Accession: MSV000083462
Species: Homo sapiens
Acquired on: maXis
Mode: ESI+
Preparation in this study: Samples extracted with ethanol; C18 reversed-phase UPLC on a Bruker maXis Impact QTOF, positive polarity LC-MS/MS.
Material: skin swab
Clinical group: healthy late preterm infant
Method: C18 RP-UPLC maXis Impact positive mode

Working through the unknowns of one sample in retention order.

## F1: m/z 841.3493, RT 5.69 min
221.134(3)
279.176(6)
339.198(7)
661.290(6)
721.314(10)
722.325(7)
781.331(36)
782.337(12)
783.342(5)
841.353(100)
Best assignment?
Precursor loses C2H4O2 to 781.331, C6H12O6 to 661.290. No formula scored well. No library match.

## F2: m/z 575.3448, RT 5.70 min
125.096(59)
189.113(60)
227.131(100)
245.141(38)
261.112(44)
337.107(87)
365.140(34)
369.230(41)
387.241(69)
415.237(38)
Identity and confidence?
Best ion formula, uncertain: C29H51O11+.
Annotated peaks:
415.237: C21H35O8+
387.241: C20H35O7+
369.230: C20H33O6+
261.112: C15H17O4+
245.141: C12H21O5+
227.131: C12H19O4+
189.113: C9H17O4+
125.096: C8H13O+

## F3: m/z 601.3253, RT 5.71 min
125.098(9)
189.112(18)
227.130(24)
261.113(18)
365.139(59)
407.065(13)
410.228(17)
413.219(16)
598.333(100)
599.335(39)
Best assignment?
Best ion formula, uncertain: C30H49O12+. This scan alone may not settle the call. Some main peaks are unassigned, so the spectrum may be mixed.

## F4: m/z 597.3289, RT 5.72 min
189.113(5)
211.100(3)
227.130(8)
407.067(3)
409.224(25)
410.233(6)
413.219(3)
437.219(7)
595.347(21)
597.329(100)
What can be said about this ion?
Best ion formula, uncertain: C29H50NaO11+.
Annotated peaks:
597.329: C29H50NaO11+ (precursor)
437.219: C21H34NaO8+
227.130: C12H19O4+
189.113: C9H17O4+

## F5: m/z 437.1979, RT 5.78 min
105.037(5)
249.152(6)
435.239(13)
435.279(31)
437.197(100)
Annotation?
Best ion formula, uncertain: C24H30NaO6+. This scan alone may not settle the call.

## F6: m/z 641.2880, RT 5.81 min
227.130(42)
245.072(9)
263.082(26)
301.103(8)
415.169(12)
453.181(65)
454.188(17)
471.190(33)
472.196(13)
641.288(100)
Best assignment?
Candidate ion formulas, none certain: C37H41N2O8+, score 0.11. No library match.

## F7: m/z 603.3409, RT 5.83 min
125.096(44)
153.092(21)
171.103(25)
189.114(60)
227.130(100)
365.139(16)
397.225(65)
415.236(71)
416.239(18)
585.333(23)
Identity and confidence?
Best ion formula, uncertain: C30H51O12+.
Annotated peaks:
585.333: C30H49O11+ (H2O lost)
415.236: C21H35O8+
397.225: C21H33O7+
227.130: C12H19O4+
189.114: C9H17O4+
171.103: C9H15O3+
153.092: C9H13O2+
125.096: C8H13O+

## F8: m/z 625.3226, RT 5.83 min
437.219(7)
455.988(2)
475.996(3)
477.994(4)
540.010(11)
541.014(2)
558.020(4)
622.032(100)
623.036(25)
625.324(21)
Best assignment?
Best ion formula, uncertain: C30H50NaO12+. This scan alone may not settle the call. Some main peaks are unassigned, so the spectrum may be mixed.

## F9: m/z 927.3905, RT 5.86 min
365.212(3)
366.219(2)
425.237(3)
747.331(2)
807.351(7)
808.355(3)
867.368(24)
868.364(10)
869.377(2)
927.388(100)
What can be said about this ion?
Precursor loses C2H4O2 to 867.368, C6H12O6 to 747.331. No formula scored well. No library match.

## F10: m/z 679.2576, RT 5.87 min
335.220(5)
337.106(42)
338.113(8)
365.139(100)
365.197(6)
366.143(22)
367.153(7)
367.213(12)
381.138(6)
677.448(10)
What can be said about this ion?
Candidate ion formulas, none certain: C33H43O15+, score 0.24. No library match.

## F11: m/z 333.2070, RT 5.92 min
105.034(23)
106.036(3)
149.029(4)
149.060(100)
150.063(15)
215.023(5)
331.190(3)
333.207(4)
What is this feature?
Best ion formula, uncertain: C18H30NaO4+. This ion alone may not settle the call.
Annotated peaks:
333.207: C18H30NaO4+ (precursor)
149.060: C9H9O2+
105.034: C7H5O+

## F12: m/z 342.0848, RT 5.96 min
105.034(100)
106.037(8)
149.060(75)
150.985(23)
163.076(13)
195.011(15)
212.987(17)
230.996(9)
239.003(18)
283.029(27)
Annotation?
Candidate ion formulas, none certain: C13H17N3O6P+, score 0.35. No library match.

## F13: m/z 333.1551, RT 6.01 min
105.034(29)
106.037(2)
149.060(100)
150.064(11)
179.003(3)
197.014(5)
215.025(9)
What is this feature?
Tentatively Diethylene glycol dibenzoate, O=C(OCCOCCOC(=O)c1ccccc1)c1ccccc1 (C18H18O5, [M+NH4]+). The selected precursor is its M+1 isotope peak.

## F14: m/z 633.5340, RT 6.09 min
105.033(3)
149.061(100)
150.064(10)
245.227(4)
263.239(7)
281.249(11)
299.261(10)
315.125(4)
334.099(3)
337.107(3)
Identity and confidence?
Best ion formula, uncertain: C36H73O8+. This scan alone may not settle the call.
Annotated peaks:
299.261: C18H35O3+
281.249: C18H33O2+
263.239: C18H31O+
245.227: C18H29+
149.061: C9H9O2+
Ranked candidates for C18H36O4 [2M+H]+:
9,10-Dihydroxystearic acid, CCCCCCCCC(O)C(O)CCCCCCCC(=O)O (30%)
1-[(2S,5R)-5-ethyloxolan-2-yl]dodecane-1,4,5-triol, CCCCCCCC(O)C(O)CCC(O)C1CCC(CC)O1 (3%)
something else (67%)

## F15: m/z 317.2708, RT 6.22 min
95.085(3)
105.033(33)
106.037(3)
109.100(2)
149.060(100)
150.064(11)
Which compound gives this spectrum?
C18H37O4+; most likely C18H36O4 as [M+H]+. No structure assigned.

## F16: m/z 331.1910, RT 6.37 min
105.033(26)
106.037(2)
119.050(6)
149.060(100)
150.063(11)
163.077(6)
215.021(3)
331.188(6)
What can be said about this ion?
Tentatively 2-(2-heptoxyethoxy)ethyl benzoate, CCCCCCCOCCOCCOC(=O)c1ccccc1 (C18H28O4, [M+Na]+).
Annotated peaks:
331.188: C18H28NaO4+ (precursor)
163.077: C10H11O2+
149.060: C9H9O2+
119.050: C8H7O+
Ranked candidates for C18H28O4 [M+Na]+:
2-(2-heptoxyethoxy)ethyl benzoate, CCCCCCCOCCOCCOC(=O)c1ccccc1 (58%)
something else (42%)

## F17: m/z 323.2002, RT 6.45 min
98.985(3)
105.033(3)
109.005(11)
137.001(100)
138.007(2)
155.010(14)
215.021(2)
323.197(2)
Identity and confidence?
C15H32O5P+; most likely C15H31O5P as [M+H]+. No structure assigned.
Annotated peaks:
323.197: C15H32O5P+ (precursor)
155.010: C3H8O5P+
137.001: C3H6O4P+
109.005: C2H6O3P+
Ranked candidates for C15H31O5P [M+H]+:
butyl 3-dibutoxyphosphorylpropanoate, CCCCOC(=O)CCP(=O)(OCCCC)OCCCC (49%)
something else (51%)

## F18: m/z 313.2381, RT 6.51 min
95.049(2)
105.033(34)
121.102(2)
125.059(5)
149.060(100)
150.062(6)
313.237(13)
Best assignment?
Candidate ion formulas, none certain: C18H33O4+, score 0.65. If right, neutral C18H32O4, [M+H]+. Under C18H33O4+: assigned ions: 149.060 C9H9O2+, 125.059 C7H9O2+, 105.033 C7H5O+. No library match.

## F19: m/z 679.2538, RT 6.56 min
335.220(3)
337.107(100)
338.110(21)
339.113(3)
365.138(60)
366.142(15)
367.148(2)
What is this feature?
C38H40NaO10+; most likely C19H20O5 as [2M+Na]+. No structure assigned. This ion alone may not settle the call.

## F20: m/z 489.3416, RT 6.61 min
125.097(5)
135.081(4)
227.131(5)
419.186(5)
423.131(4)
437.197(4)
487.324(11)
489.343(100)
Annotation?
Best ion formula, uncertain: C24H50NaO8+. This ion alone may not settle the call.

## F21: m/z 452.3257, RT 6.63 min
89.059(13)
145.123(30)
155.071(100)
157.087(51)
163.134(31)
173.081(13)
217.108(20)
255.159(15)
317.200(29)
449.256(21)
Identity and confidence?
Tentatively Bis[2-(2-butoxyethoxy)ethyl] hexandioate, CCCCOCCOCCOC(=O)CCCCC(=O)OCCOCCOCCCC (C22H42O8, [M+NH4]+).
Annotated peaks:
217.108: C10H17O5+
173.081: C8H13O4+
163.134: C8H19O3+
157.087: C8H13O3+
155.071: C8H11O3+
145.123: C8H17O2+
89.059: C4H9O2+
Ranked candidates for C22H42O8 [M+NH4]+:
Bis[2-(2-butoxyethoxy)ethyl] hexandioate, CCCCOCCOCCOC(=O)CCCCC(=O)OCCOCCOCCCC (66%)
bis[2-[2-(2-methylpropoxy)ethoxy]ethyl] hexanedioate, CC(C)COCCOCCOC(=O)CCCCC(=O)OCCOCCOCC(C)C (5%)
something else (29%)

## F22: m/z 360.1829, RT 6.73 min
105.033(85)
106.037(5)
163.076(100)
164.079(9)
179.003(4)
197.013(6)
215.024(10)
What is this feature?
Tentatively Di(propylene glycol) dibenzoate, CC(COCC(C)OC(=O)c1ccccc1)OC(=O)c1ccccc1 (C20H22O5, [M+NH4]+).
Annotated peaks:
163.076: C10H11O2+
105.033: C7H5O+
Ranked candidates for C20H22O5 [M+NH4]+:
Di(propylene glycol) dibenzoate, CC(COCC(C)OC(=O)c1ccccc1)OC(=O)c1ccccc1 (62%)
2-(2-benzoyloxypropoxy)propyl benzoate, CC(COC(=O)c1ccccc1)OCC(C)OC(=O)c1ccccc1 (14%)
2-(1-benzoyloxypropan-2-yloxy)propyl benzoate, CC(COC(=O)c1ccccc1)OC(C)COC(=O)c1ccccc1 (6%)
3-(3-benzoyloxypropoxy)propyl benzoate, O=C(OCCCOCCCOC(=O)c1ccccc1)c1ccccc1 (4%)
something else (14%)

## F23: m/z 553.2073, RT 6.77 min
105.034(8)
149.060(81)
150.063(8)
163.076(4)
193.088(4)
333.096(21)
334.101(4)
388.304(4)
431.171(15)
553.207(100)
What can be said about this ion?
C28H34NaO10+; most likely C28H34O10 as [M+Na]+. No structure assigned.
Annotated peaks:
553.207: C28H34NaO10+ (precursor)
193.088: C11H13O3+
163.076: C10H11O2+
149.060: C9H9O2+
105.034: C7H5O+
Ranked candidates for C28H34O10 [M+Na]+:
bis[2-(2-benzoyloxyethoxy)ethyl] hexanedioate, O=C(CCCCC(=O)OCCOCCOC(=O)c1ccccc1)OCCOCCOC(=O)c1ccccc1 (30%)
something else (70%)

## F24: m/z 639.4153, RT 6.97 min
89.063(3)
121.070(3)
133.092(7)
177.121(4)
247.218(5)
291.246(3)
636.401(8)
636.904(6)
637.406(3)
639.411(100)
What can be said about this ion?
Best ion formula, uncertain: C33H60NaO10+. This scan alone may not settle the call.

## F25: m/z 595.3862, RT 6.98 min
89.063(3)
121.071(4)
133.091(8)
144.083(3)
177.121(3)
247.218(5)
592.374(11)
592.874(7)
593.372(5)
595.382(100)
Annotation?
Best ion formula, uncertain: C31H56NaO9+. This scan alone may not settle the call.

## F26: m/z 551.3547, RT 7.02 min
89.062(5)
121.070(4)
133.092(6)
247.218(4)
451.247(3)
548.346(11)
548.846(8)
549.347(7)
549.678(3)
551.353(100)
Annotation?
Best ion formula, uncertain: C29H52NaO8+. This ion alone may not settle the call.

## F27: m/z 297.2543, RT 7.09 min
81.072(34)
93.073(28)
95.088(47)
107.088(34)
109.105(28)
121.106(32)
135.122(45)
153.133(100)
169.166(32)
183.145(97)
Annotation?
No formula scored well. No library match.

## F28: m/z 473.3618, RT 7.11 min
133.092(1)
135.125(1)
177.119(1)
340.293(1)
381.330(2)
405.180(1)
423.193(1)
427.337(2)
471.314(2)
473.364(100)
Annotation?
Best ion formula, uncertain: C30H49O4+. This scan alone may not settle the call.

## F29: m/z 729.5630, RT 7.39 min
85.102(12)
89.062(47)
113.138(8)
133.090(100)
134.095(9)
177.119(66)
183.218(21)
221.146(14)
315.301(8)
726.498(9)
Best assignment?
By mass alone: 85.102 C6H13+. No formula scored well. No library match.

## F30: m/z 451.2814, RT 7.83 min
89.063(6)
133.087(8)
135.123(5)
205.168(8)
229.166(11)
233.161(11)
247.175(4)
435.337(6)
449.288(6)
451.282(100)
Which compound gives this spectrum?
Ion formula C27H40NaO4+; adduct and structure open. This ion alone may not settle the call.

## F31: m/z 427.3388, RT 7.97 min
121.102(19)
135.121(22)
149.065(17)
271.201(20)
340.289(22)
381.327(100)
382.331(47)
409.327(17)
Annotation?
Precursor loses H2O to 409.327. By mass alone: 121.102 C9H13+. No formula scored well. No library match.

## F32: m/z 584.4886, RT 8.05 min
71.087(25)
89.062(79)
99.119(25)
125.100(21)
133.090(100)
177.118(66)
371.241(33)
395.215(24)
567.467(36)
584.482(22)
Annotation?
Precursor loses NH3 to 567.467. By mass alone: 89.062 C4H9O2+, 71.087 C5H11+. Commonly read as 89.062 (polyethylene glycol unit), though other structures fit. No formula scored well. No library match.

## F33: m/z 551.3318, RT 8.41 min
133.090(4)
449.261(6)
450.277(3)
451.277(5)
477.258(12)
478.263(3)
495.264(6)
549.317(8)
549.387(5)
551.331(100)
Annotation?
Best ion formula, uncertain: C33H44FN2O4+. This scan alone may not settle the call.
Annotated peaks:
551.331: C33H44FN2O4+ (precursor)
495.264: C29H36FN2O4+ (C4H8 lost)
477.258: C29H34FN2O3+ (C4H10O lost)
Ranked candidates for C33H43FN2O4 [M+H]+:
Cc1nc2c(cc(C3CCC(C)(C)CC3)n2C)c(-c2cc(F)c3c(c2C)CCCO3)c1C(OC(C)(C)C)C(=O)O (27%)
something else (73%)

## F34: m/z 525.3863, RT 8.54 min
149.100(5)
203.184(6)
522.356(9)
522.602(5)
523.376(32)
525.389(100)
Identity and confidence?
Candidate ion formulas, none certain: C33H53N2OS+, score 0.10. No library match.
